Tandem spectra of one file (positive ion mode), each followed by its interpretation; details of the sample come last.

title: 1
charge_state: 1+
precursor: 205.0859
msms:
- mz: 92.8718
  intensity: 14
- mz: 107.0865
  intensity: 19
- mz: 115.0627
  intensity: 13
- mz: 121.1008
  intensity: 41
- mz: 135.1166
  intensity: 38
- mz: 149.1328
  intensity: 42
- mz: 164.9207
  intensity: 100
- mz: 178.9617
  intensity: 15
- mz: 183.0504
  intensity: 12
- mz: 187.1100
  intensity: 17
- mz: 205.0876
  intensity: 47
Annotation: The ion is C12H13O3+. A better scan would help confirm this. Retention time: 836 s.

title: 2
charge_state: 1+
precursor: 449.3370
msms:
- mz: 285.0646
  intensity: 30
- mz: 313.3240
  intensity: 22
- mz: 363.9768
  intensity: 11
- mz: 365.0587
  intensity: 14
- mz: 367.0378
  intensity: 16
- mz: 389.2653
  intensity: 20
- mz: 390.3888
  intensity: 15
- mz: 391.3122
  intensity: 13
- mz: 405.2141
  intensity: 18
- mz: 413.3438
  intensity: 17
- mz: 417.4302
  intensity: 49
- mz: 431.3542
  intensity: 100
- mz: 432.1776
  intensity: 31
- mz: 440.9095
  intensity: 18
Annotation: Ion formula probably C26H45N2O4+. A better scan would help confirm this. Much of the strong signal is not assigned to this ion. Retention time: 903 s.

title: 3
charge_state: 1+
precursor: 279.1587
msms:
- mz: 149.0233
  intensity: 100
  ion: "C8H5O3+"
- mz: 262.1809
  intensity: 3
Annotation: Likely formula C16H22O4 ([M+H]+, ion C16H23O4+). Confidence 0.87. Retention time: 845 s.
Structure candidates for C16H22O4 [M+H]+, most likely first: Dibutyl phthalate, CCCCOC(=O)c1ccccc1C(=O)OCCCC (29%); Diisobutyl phthalate, CC(C)COC(=O)c1ccccc1C(=O)OCC(C)C (8%); Octyl hydrogen phthalate, CCCCCCCCOC(=O)c1ccccc1C(=O)O (6%); not listed (57%)

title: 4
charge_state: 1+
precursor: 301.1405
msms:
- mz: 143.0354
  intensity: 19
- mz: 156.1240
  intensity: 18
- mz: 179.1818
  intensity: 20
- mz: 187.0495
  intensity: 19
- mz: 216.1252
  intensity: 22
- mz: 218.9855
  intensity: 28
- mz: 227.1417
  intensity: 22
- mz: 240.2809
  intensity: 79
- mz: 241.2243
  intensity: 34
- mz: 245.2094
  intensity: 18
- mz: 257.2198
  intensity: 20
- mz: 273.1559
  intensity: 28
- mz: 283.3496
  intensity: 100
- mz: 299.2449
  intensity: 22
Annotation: The ion is C16H22NaO4+. Another ion of the same compound would help confirm this. Much of the strong signal is not assigned to this ion. Retention time: 888 s.

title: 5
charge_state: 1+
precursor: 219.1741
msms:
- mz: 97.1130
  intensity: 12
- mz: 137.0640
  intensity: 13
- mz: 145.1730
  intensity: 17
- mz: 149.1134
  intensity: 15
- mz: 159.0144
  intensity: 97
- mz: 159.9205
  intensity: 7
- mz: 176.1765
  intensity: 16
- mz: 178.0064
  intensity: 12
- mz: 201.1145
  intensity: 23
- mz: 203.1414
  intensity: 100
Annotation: Ion formula probably C15H23O+. A better scan would help confirm this. Much of the strong signal is not assigned to this ion. Retention time: 874 s.

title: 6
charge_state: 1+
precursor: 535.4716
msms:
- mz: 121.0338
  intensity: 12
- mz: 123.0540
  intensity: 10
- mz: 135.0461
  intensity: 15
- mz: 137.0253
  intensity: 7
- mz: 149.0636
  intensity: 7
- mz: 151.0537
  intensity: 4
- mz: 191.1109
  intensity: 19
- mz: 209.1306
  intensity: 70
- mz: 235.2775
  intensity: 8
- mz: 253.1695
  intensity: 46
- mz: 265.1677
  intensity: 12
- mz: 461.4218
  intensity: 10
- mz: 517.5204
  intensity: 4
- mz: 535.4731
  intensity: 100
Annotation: Ion formula probably C34H63O4+. A better scan would help confirm this. Retention time: 829 s.

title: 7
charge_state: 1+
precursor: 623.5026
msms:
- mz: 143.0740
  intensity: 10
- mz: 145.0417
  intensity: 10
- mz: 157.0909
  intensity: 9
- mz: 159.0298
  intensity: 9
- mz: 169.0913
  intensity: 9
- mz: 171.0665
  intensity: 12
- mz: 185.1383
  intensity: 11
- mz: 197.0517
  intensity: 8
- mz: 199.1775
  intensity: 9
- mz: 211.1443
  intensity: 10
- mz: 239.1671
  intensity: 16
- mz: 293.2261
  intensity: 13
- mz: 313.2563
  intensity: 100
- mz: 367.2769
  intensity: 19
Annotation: The ion is C41H67O4+. A better scan would help confirm this. Much of the strong signal is not assigned to this ion. Retention time: 881 s.

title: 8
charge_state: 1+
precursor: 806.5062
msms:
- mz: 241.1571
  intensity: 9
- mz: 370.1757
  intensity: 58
  ion: "C20H24N3O4+"
- mz: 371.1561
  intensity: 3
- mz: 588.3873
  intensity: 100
  ion: "C35H53N2NaO4+•"
- mz: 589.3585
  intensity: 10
  ion: "C34H50N2NaO5+"
Annotation: Likely formula C48H69N3O6 ([M+Na]+, ion C48H69N3NaO6+). Class: Benzene and substituted derivatives. A better scan would help confirm this. Confidence 0.75. Retention time: 865 s.
Structure candidates for C48H69N3O6 [M+Na]+, most likely first: Irganox 3114, CC(C)(C)c1cc(Cn2c(=O)n(Cc3cc(C(C)(C)C)c(O)c(C(C)(C)C)c3)c(=O)n(Cc3cc(C(C)(C)C)c(O)c(C(C)(C)C)c3)c2=O)cc(C(C)(C)C)c1O (30%); not listed (70%)

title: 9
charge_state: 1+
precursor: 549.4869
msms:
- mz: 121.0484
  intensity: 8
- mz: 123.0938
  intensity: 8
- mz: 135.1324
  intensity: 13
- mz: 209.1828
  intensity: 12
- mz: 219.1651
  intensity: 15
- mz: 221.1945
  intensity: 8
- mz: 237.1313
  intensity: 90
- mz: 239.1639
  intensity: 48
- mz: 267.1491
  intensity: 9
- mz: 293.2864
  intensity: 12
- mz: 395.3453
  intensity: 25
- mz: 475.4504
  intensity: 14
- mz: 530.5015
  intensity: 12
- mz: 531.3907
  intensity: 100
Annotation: The ion is C35H65O4+. A better scan would help confirm this. Much of the strong signal is not assigned to this ion. Retention time: 895 s.

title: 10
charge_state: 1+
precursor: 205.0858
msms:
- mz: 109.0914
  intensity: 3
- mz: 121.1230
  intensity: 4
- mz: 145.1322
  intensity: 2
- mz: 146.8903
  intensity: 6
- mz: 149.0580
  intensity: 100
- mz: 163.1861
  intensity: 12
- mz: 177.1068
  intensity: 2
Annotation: Ion formula probably C12H13O3+. A better scan would help confirm this. Much of the strong signal is not assigned to this ion. Retention time: 898 s.

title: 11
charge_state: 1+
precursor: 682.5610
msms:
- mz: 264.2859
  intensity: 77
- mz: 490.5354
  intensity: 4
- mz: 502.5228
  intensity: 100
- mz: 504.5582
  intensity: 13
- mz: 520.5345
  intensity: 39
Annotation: Likely inorganic or metal-containing ion. Confidence 0.80. Retention time: 859 s.

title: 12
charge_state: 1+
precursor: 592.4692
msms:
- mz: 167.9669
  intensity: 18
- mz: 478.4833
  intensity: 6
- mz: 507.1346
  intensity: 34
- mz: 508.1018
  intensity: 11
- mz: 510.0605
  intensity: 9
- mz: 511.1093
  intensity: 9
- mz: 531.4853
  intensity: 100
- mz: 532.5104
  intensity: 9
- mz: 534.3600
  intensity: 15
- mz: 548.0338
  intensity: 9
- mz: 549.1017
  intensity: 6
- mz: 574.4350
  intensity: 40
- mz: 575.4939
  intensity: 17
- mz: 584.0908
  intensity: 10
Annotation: The ion is C32H67NO6P+. A better scan would help confirm this. Retention time: 892 s.

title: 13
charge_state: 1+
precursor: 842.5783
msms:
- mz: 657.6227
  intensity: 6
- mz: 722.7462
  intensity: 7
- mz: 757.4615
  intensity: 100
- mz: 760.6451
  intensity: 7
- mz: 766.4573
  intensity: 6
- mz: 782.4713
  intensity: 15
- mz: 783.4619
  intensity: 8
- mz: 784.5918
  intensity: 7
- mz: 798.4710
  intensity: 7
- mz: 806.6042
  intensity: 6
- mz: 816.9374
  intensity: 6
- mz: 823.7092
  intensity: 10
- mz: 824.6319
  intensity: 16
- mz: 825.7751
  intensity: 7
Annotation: Ion formula probably C50H76N5O6+. Another ion of the same compound would help confirm this. Much of the strong signal is not assigned to this ion. Retention time: 860 s.

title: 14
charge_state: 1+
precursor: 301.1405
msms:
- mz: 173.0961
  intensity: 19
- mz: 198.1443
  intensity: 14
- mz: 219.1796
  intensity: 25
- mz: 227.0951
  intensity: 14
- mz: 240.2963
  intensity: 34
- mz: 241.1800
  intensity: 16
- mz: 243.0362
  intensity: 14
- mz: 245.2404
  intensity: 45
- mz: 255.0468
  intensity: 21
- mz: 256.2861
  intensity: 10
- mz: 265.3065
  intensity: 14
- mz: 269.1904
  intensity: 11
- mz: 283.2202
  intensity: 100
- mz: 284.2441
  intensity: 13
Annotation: Ion formula probably C16H22NaO4+. A better scan would help confirm this. Much of the strong signal is not assigned to this ion. Retention time: 848 s.

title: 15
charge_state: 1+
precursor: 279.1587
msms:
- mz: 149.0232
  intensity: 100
  ion: "C8H5O3+"
- mz: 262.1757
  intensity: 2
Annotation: Likely formula C16H22O4 ([M+H]+, ion C16H23O4+). Confidence 0.89. Retention time: 890 s.
Structure candidates for C16H22O4 [M+H]+, most likely first: Diisobutyl phthalate, CC(C)COC(=O)c1ccccc1C(=O)OCC(C)C (29%); Dibutyl phthalate, CCCCOC(=O)c1ccccc1C(=O)OCCCC (8%); Octyl hydrogen phthalate, CCCCCCCCOC(=O)c1ccccc1C(=O)O (6%); not listed (57%)

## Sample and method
Organism or sample type: Homo sapiens
MS platform: LTQ Velos ETD
Method: LC-MS/MS lipidomics, positive mode
Material: blood plasma
Clinical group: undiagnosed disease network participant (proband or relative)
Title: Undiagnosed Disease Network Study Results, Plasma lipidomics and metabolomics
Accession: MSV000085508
